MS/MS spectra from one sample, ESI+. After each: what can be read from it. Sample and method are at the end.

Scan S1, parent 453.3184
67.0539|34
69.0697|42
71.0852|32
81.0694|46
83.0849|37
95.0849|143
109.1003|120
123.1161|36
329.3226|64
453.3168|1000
Ion formula probably C24H46NaO6+. Another ion of the same compound would help confirm this. (p = 0.73). Eluted at 1065 s.
Assigned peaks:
67.0539 = C5H7+
69.0697 = C5H9+
71.0852 = C5H11+
81.0694 = C6H9+
83.0849 = C6H11+
95.0849 = C7H11+
109.1003 = C8H13+
123.1161 = C9H15+
453.3168 = C24H46NaO6+ (precursor)

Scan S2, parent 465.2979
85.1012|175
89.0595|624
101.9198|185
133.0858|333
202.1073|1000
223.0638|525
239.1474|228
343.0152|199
Low-mass fragments fit 133.0858 C6H13O3+, 89.0595 C4H9O2+, 85.1012 C6H13+. No formula scored well. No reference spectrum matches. Eluted at 1072 s.

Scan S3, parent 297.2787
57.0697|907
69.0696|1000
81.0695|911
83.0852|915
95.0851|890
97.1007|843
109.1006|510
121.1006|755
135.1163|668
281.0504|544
A weak lead: FA 18:1 methyl ester, C19H36O2, [M+H]+. (p = 0.63). Eluted at 1075 s.
Assigned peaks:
57.0697 = C4H9+
69.0696 = C5H9+
81.0695 = C6H9+
83.0852 = C6H11+
95.0851 = C7H11+
97.1007 = C7H13+
109.1006 = C8H13+
121.1006 = C9H13+
135.1163 = C10H15+

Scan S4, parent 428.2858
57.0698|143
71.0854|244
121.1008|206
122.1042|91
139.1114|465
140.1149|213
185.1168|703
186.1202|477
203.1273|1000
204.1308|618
Low-mass fragments fit 139.1114 C9H15O+, 121.1008 C9H13+, 71.0854 C5H11+, 57.0698 C4H9+. No formula scored well. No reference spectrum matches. Eluted at 1076 s.

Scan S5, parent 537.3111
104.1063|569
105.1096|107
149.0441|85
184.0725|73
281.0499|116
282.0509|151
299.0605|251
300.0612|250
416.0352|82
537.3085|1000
Low-mass fragments fit 149.0441 C5H9O5+, 104.1063 C5H14NO+. No formula scored well. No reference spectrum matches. Eluted at 1080 s.

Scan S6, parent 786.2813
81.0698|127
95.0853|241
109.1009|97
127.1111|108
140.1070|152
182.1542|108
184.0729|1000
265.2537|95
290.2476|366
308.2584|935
Low-mass fragments fit 140.1070 C8H14NO+, 127.1111 C8H15O+, 109.1009 C8H13+, 95.0853 C7H11+, 81.0698 C6H9+. No formula scored well. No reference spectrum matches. Eluted at 1080 s.

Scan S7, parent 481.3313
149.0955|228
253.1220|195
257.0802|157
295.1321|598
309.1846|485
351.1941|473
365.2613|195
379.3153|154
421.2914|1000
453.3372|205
Low-mass fragments fit 149.0955 C10H13O+. No formula scored well. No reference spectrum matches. Eluted at 1091 s.

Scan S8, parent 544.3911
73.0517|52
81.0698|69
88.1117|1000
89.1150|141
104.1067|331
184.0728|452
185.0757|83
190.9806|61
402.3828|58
Low-mass fragments fit 104.1067 C5H14NO+, 88.1117 C5H14N+, 81.0698 C6H9+. No formula scored well. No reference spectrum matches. Eluted at 1094 s.

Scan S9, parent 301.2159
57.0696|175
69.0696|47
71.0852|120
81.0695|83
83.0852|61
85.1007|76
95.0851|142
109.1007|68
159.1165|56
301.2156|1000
[M+H]+ of C20H28O2; best candidate, uncertain: dehydroabietic acid, CC(C)c1ccc2c(c1)CCC1C(C)(C(=O)O)CCCC21C. Likely class: Prenol lipids. (p = 0.64). Eluted at 1096 s.
Assigned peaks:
57.0696 = C4H9+
69.0696 = C5H9+
71.0852 = C5H11+
81.0695 = C6H9+
83.0852 = C6H11+
85.1007 = C6H13+
95.0851 = C7H11+
109.1007 = C8H13+
159.1165 = C12H15+
301.2156 = C20H29O2+ (precursor)
Candidates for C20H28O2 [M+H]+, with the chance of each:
dehydroabietic acid, CC(C)c1ccc2c(c1)CCC1C(C)(C(=O)O)CCCC21C (0.64)
CC(C)c1ccc2c(c1)CCC1C(C)(OC=O)CCCC21C (0.07)
COC(=O)C1CCCC2(C)c3ccc(C(C)C)cc3CCC12 (0.03)
none of these (0.26)

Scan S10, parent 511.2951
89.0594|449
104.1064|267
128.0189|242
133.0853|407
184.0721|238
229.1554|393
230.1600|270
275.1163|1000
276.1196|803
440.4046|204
The ion is C29H45NaO4P+. Another ion of the same compound would help confirm this. Eluted at 1105 s.

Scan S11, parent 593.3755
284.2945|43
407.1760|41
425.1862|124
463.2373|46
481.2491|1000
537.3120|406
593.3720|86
Losses from the precursor: C4H8 to 537.3120. Ranked ion formulas (unconfirmed): C27H53N4O10+ (100% of fragment height). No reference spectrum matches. Eluted at 1125 s.

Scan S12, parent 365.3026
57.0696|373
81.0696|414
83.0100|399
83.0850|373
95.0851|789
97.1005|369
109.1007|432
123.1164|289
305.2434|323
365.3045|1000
Ion formula probably C23H41O3+. (p = 0.79). Eluted at 1126 s.
Assigned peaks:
57.0696 = C4H9+
81.0696 = C6H9+
83.0850 = C6H11+
95.0851 = C7H11+
97.1005 = C7H13+
109.1007 = C8H13+
123.1164 = C9H15+
365.3045 = C23H41O3+ (precursor)

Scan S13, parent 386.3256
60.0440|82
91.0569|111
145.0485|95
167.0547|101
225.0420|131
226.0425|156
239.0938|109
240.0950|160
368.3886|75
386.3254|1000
Low-mass fragments fit 60.0440 C2H6NO+. No formula scored well. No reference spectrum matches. Eluted at 1130 s.

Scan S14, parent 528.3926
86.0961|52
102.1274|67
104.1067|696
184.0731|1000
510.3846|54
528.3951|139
Low-mass fragments fit 104.1067 C5H14NO+, 102.1274 C6H16N+, 86.0961 C5H12N+. Ranked ion formulas (unconfirmed): C28H55N3O4P+ (89% of fragment height). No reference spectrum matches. Eluted at 1131 s.

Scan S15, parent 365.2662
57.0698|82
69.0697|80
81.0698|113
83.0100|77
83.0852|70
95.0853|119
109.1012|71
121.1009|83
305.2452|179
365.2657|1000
Ion formula probably C20H38NaO4+. Another ion of the same compound would help confirm this. (p = 0.69). Eluted at 1132 s.
Assigned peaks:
57.0698 = C4H9+
69.0697 = C5H9+
81.0698 = C6H9+
83.0100 = C2H4NaO2+
83.0852 = C6H11+
95.0853 = C7H11+
109.1012 = C8H13+
121.1009 = C9H13+
305.2452 = C18H34NaO2+
365.2657 = C20H38NaO4+ (precursor)

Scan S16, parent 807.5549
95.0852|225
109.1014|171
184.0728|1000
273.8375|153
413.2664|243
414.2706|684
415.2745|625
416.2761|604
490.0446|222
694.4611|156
Low-mass fragments fit 109.1014 C8H13+, 95.0852 C7H11+. No formula scored well. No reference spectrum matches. Eluted at 1140 s.

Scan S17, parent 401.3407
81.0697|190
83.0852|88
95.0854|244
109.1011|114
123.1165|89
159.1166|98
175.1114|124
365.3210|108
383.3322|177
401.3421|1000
[M+H]+ of C27H44O2; probably 7-Oxocholesterol, CC(C)CCCC(C)C1CCC2C3C(=O)C=C4CC(O)CCC4(C)C3CCC12C or a near isomer. Likely class: Steroids and steroid derivatives. (p = 0.75). Eluted at 1142 s.
Assigned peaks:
81.0697 = C6H9+
83.0852 = C6H11+
95.0854 = C7H11+
109.1011 = C8H13+
123.1165 = C9H15+
159.1166 = C12H15+
175.1114 = C12H15O+
401.3421 = C27H45O2+ (precursor)
Candidates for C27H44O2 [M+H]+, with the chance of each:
7-Oxocholesterol, CC(C)CCCC(C)C1CCC2C3C(=O)C=C4CC(O)CCC4(C)C3CCC12C (0.45)
CC(C)CCCC(C)C1CCC2C3C(=O)C4OC45CCCCC5(C)C3CCC12C (0.06)
7-Dehydrocholesterol 5,6-oxide, CC(C)CCCC(C)C1CCC2C3=CC4OC45CC(O)CCC5(C)C3CCC21C (0.04)
none of these (0.45)

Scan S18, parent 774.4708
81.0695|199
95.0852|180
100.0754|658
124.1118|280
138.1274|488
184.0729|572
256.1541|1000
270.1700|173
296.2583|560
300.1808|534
Low-mass fragments fit 138.1274 C9H16N+, 124.1118 C8H14N+, 100.0754 C5H10NO+, 95.0852 C7H11+, 81.0695 C6H9+. No formula scored well. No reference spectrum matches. Eluted at 1146 s.

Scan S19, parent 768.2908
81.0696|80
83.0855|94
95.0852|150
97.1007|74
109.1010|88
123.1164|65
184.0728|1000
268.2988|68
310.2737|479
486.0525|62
Low-mass fragments fit 123.1164 C9H15+, 109.1010 C8H13+, 97.1007 C7H13+, 95.0852 C7H11+, 83.0855 C6H11+, 81.0696 C6H9+. No formula scored well. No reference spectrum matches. Eluted at 1151 s.

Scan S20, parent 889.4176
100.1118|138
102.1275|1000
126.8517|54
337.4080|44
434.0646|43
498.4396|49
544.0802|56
Low-mass fragments fit 102.1275 C6H16N+, 100.1118 C6H14N+. No formula scored well. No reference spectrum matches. Eluted at 1165 s.

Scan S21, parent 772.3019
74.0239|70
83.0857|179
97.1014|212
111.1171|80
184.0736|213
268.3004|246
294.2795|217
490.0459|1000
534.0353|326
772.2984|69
Low-mass fragments fit 111.1171 C8H15+, 97.1014 C7H13+, 83.0857 C6H11+, 74.0239 C2H4NO2+. No formula scored well. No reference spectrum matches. Eluted at 1166 s.

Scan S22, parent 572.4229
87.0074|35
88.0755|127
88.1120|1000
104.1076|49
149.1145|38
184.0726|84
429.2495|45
Low-mass fragments fit 88.1120 C5H14N+, 88.0755 C4H10NO+. No formula scored well. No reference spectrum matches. Eluted at 1168 s.

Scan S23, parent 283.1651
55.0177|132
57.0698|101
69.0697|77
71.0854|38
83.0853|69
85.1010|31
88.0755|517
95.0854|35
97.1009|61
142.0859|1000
Ion formula probably C14H23N2O4+. (p = 0.74). Eluted at 1169 s.
Assigned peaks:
55.0177 = C3H3O+
57.0698 = C4H9+
69.0697 = C5H9+
83.0853 = C6H11+
88.0755 = C4H10NO+
97.1009 = C7H13+
142.0859 = C7H12NO2+

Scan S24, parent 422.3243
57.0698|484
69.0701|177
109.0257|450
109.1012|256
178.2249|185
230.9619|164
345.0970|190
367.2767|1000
The ion is C23H45NNaO4+. Another ion of the same compound would help confirm this. Much of the strong signal is not assigned to this ion. Eluted at 1190 s.

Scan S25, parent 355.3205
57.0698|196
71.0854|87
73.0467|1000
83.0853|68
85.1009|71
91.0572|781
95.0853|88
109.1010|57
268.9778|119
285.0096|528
Ion formula probably C22H43O3+. Another ion of the same compound would help confirm this. Much of the strong signal is not assigned to this ion. Eluted at 1196 s.

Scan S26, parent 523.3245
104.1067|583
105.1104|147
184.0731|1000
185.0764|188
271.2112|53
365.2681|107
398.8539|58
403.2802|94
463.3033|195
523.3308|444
Losses from the precursor: C2H4O2 to 463.3033. Low-mass fragments fit 104.1067 C5H14NO+. No formula scored well. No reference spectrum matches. Eluted at 1212 s.

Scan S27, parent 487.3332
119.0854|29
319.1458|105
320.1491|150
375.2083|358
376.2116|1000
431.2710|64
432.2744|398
The ion is C30H48O3P+. A better scan would help confirm this. Much of the strong signal is not assigned to this ion. Eluted at 1214 s.

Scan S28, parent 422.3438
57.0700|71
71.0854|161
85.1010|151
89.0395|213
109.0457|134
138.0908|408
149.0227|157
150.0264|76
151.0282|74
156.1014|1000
Low-mass fragments fit 156.1014 C8H14NO2+, 138.0908 C8H12NO+, 85.1010 C6H13+, 71.0854 C5H11+, 57.0700 C4H9+. No formula scored well. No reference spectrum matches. Eluted at 1216 s.

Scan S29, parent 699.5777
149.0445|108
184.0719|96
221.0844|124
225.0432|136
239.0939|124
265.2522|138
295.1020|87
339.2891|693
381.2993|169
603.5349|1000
Low-mass fragments fit 149.0445 C5H9O5+. No formula scored well. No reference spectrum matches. Eluted at 1221 s.

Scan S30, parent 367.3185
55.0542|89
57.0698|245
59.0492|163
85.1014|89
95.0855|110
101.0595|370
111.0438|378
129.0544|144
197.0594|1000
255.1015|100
Low-mass fragments fit 129.0544 C6H9O3+, 111.0438 C6H7O2+, 101.0595 C5H9O2+, 95.0855 C7H11+, 85.1014 C6H13+, 59.0492 C3H7O+, 57.0698 C4H9+, 55.0542 C4H7+. Ranked ion formulas (unconfirmed): C21H44NaO3+ (83% of fragment height). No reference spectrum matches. Eluted at 1224 s.

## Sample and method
Organism: Homo sapiens
MS platform: Orbitrap Eclipse
Material: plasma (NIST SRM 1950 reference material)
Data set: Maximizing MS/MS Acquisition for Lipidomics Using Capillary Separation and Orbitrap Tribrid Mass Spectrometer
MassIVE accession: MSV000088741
